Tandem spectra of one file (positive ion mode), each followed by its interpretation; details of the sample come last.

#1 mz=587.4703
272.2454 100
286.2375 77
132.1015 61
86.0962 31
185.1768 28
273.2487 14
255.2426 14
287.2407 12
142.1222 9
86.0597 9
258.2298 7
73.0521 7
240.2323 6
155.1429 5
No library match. Formula: undetermined. Small ions: 86.0962 C5H12N+, 86.0597 C4H8NO+. Commonly read as 86.0962 (leucine or isoleucine immonium), though other structures fit. Observed at 11.2 min.

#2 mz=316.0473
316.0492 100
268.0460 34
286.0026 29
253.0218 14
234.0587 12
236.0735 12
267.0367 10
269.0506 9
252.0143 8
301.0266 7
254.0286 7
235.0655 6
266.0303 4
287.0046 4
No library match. Ranked ion formulas (unconfirmed): C12H14NO7S+, score 0.27. Mass differences fit CH4S to 268.0460. Observed at 11.2 min.

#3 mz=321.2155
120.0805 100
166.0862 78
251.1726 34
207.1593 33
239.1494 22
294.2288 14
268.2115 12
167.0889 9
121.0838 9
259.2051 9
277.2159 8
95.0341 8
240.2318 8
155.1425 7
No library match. Formula: undetermined. Small ions: 120.0805 C8H10N+, 95.0341 C3H3N4+. Commonly read as 120.0805 (phenylalanine immonium), though other structures fit. Observed at 11.3 min.

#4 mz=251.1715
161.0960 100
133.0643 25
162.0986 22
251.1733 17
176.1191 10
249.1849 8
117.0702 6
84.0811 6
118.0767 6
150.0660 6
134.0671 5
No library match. Formula: undetermined. Small ions: 84.0811 C5H10N+. Observed at 11.3 min.

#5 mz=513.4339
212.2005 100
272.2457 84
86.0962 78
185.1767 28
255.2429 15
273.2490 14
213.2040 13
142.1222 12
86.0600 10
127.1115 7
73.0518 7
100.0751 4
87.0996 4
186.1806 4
Tentative composition C28H57N4O4+. Observed at 11.3 min.
Peak formulas, by exact mass: 86.0600: C4H8NO+; 86.0962: C5H12N+; 100.0751: C5H10NO+; 127.1115: C8H15O+; 142.1222: C8H16NO+; 185.1767: C9H21N4+; 212.2005: C13H26NO+; 255.2429: C15H31N2O+

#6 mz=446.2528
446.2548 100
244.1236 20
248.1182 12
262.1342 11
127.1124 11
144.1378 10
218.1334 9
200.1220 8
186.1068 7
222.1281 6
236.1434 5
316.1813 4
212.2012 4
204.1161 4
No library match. Formula: undetermined. Small ions: 127.1124 C8H15O+. Observed at 11.4 min.

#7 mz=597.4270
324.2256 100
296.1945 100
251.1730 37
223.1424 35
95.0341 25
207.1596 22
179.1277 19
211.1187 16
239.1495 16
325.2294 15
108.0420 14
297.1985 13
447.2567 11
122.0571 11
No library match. Formula: undetermined. Small ions: 95.0341 C3H3N4+. Observed at 11.4 min.

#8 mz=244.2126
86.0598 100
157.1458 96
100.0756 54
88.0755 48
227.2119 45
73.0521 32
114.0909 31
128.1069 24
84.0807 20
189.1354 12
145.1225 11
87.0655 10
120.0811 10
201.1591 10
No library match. Formula: undetermined. Observed at 11.6 min.

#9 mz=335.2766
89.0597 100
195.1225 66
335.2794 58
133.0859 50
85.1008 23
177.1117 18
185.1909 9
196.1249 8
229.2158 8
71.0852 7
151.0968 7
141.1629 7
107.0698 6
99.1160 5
Tentatively 2-[2-[2-(2-decoxyethoxy)ethoxy]ethoxy]ethanol, CCCCCCCCCCOCCOCCOCCOCCO or a related isomer (C18H38O5, [M+H]+). Likely class: Organooxygen compounds. Observed at 11.6 min.
Candidates for C18H38O5 [M+H]+, with the chance of each: 0.56 2-[2-[2-(2-decoxyethoxy)ethoxy]ethoxy]ethanol, CCCCCCCCCCOCCOCCOCCOCCO; 0.06 2-[2-[2-[2-(3-methylnonoxy)ethoxy]ethoxy]ethoxy]ethanol, CCCCCCC(C)CCOCCOCCOCCOCCO; 0.03 2-[2-[2-[2-(2-methylnonoxy)ethoxy]ethoxy]ethoxy]ethanol, CCCCCCCC(C)COCCOCCOCCOCCO; 0.35 other
Peak formulas, by exact mass: 71.0852: C5H11+; 85.1008: C6H13+; 99.1160: C7H15+; 107.0698: C4H11O3+; 141.1629: C10H21+; 151.0968: C6H15O4+; 185.1909: C12H25O+; 195.1225: C8H19O5+; 229.2158: C14H29O2+; 335.2794: C18H39O5+ (precursor)

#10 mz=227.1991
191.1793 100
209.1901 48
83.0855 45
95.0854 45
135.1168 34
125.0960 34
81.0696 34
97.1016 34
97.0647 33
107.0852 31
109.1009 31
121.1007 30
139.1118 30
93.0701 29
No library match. Formula: undetermined. Mass differences fit H2O to 209.1901, 2 H2O to 191.1793. Small ions: 109.1009 C8H13+, 97.1016 C7H13+, 95.0854 C7H11+, 83.0855 C6H11+, 81.0696 C6H9+. Observed at 11.7 min.

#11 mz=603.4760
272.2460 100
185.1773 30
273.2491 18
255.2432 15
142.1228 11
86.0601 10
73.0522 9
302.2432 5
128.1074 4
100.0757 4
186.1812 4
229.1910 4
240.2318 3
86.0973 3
Tentative composition C30H63N6O6+. Observed at 11.8 min.
Candidates for C15H31N3O3 [2M+H]+, with the chance of each: 0.21 CCCCCCCCCC(=O)NCC(C(C)C)[N+]([O-])=NO (in silico); 0.79 other
Peak formulas, by exact mass: 86.0601: C4H8NO+; 100.0757: C5H10NO+; 128.1074: C7H14NO+; 142.1228: C8H16NO+; 255.2432: C15H31N2O+; 302.2432: C15H32N3O3+

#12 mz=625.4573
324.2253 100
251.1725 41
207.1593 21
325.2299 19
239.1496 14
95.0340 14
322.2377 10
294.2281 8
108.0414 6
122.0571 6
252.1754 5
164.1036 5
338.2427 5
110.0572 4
Tentative composition C30H62N6NaO6+. Observed at 12.0 min.
Peak formulas, by exact mass: 95.0340: C2H7O4+; 108.0414: C4H7NNaO+; 110.0572: C4H9NNaO+; 122.0571: C5H9NNaO+; 322.2377: C19H32NO3+

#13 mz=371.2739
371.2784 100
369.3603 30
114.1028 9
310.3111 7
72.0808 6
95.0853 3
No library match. Formula: undetermined. Small ions: 95.0853 C7H11+, 72.0808 C4H10N+. Observed at 12.3 min.

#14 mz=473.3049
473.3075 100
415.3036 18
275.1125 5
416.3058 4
Tentative composition C23H46NaO8+. Observed at 12.4 min.

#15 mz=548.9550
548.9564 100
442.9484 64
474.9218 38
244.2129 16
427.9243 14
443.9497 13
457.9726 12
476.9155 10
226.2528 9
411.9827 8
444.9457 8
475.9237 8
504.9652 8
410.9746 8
Likely inorganic or metal-containing ion. Observed at 12.6 min.

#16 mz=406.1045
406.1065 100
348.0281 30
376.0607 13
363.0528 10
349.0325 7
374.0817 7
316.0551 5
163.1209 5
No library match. Ranked ion formulas (unconfirmed): C23H17FNO5+, score 0.36. Mass differences fit CH4O to 374.0817. Observed at 12.8 min.

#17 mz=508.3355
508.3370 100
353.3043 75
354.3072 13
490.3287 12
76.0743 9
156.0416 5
Ion C25H51NO7P+, likely [M+H]+ of C25H50NO7P; structure open. Likely class: Glycerophospholipids. Observed at 12.8 min.
Candidates for C25H50NO7P [M+H]+, with the chance of each: 0.15 CCCCCCCCCC=CCCCCCCCC(=O)OCC(O)COP(=O)(O)OCCNC (in silico); 0.04 CCCCCCC1CC1CCCCCCCCCC(=O)OCC(O)COP(=O)(O)OCCNC (in silico); 0.81 other
Peak formulas, by exact mass: 156.0416: C3H11NO4P+; 353.3043: C22H41O3+; 490.3287: C25H49NO6P+; 508.3370: C25H51NO7P+ (precursor)

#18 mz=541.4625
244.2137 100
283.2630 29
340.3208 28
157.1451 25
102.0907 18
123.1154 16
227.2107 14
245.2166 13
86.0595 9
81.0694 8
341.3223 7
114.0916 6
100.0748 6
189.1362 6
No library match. Formula: undetermined. Small ions: 114.0916 C6H12NO+, 86.0595 C4H8NO+, 81.0694 C6H9+. Observed at 14.1 min.

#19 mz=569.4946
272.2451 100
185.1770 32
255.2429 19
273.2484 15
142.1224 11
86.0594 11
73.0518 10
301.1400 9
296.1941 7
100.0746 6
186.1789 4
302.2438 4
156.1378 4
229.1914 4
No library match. Ranked ion formulas (unconfirmed): C32H65N4O4+, score 0.10. Small ions: 86.0594 C4H8NO+. Observed at 14.1 min.

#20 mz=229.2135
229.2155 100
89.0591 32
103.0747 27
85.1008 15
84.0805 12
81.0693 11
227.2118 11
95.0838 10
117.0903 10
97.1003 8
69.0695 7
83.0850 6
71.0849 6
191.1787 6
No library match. Formula: undetermined. Small ions: 97.1003 C7H13+. Observed at 14.2 min.

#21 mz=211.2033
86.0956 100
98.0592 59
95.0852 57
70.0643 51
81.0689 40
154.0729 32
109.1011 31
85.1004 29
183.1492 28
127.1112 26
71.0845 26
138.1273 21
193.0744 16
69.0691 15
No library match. Formula: undetermined. Small ions: 138.1273 C9H16N+, 85.1004 C6H13+, 71.0845 C5H11+, 69.0691 C5H9+. Observed at 14.2 min.

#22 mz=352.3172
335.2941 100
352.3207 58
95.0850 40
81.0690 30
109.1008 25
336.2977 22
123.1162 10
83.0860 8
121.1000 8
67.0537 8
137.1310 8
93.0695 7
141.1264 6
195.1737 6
A weak lead: FA 22:3, C22H38O2, [M+NH4]+. Observed at 14.3 min.
Peak formulas, by exact mass: 67.0537: C5H7+; 81.0690: C6H9+; 83.0860: C6H11+; 93.0695: C7H9+; 95.0850: C7H11+; 109.1008: C8H13+; 123.1162: C9H15+; 141.1264: C9H17O+; 195.1737: C13H23O+; 335.2941: C22H39O2+; 352.3207: C22H42NO2+ (precursor)

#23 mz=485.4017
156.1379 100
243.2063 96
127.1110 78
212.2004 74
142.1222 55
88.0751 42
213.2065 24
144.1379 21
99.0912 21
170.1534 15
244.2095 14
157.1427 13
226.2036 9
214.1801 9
Tentative composition C26H53N4O4+. Observed at 14.4 min.
Peak formulas, by exact mass: 88.0751: C4H10NO+; 99.0912: C5H11N2+; 127.1110: C8H15O+; 142.1222: C8H16NO+; 144.1379: C8H18NO+; 156.1379: C9H18NO+; 170.1534: C10H20NO+; 212.2004: C13H26NO+; 214.1801: C12H24NO2+; 243.2063: C13H27N2O2+

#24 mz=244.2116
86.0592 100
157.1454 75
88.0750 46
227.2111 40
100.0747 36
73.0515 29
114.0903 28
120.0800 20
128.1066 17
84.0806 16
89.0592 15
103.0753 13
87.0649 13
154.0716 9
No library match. Formula: undetermined. Observed at 15.0 min.

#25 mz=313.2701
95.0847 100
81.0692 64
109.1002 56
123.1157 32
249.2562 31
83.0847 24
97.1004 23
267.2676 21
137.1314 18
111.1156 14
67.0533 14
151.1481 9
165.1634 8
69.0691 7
Ion C19H37O3+, likely [M+H]+ of C19H36O3; structure open. Likely class: Fatty Acyls. Observed at 15.1 min.
Peak formulas, by exact mass: 67.0533: C5H7+; 69.0691: C5H9+; 81.0692: C6H9+; 83.0847: C6H11+; 95.0847: C7H11+; 97.1004: C7H13+; 109.1002: C8H13+; 137.1314: C10H17+; 151.1481: C11H19+; 165.1634: C12H21+; 249.2562: C18H33+; 267.2676: C18H35O+

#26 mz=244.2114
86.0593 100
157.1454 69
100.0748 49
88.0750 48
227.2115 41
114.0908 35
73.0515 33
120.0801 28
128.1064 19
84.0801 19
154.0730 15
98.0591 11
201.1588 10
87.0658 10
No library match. Formula: undetermined. Observed at 15.5 min.

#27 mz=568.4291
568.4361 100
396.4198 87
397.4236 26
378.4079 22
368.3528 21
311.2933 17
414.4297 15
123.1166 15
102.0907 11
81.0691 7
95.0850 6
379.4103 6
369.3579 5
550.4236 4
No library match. Ranked ion formulas (unconfirmed): C29H63NO7P+, score 0.56; C36H58NO4+, score 0.12. The first would be C29H62NO7P as [M+H]+. Assuming C29H63NO7P+: peaks explained: 550.4236 C29H61NO6P+, 414.4297 C26H56NO2+, 396.4198 C26H54NO+, 378.4079 C26H52N+, 368.3528 C23H46NO2+, 311.2933 C20H39O2+, 123.1166 C9H15+, 102.0907 C5H12NO+, 95.0850 C7H11+, 81.0691 C6H9+. Observed at 15.5 min.

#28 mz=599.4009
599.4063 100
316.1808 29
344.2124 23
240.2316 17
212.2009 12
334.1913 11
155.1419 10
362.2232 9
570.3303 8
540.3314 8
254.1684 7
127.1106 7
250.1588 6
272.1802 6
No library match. Formula: undetermined. Mass differences fit C3H9N to 540.3314. Observed at 15.6 min.

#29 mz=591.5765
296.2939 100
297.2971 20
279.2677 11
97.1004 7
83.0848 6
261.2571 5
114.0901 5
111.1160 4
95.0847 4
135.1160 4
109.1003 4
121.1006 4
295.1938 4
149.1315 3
Tentative composition C38H75N2O2+. Observed at 15.8 min.
Peak formulas, by exact mass: 83.0848: C6H11+; 95.0847: C7H11+; 97.1004: C7H13+; 111.1160: C8H15+; 261.2571: C19H33+; 279.2677: C19H35O+; 296.2939: C19H38NO+

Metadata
Species: Burkholderia
Instrument: impact
Extract: ethyl acetate
Strain: Burkholderia cenocepacia J2315 hmgA variant
Time: 48 h
Medium: LB
Genotype: hmgA variant
Dataset: Burkholderia trimethoprim LB
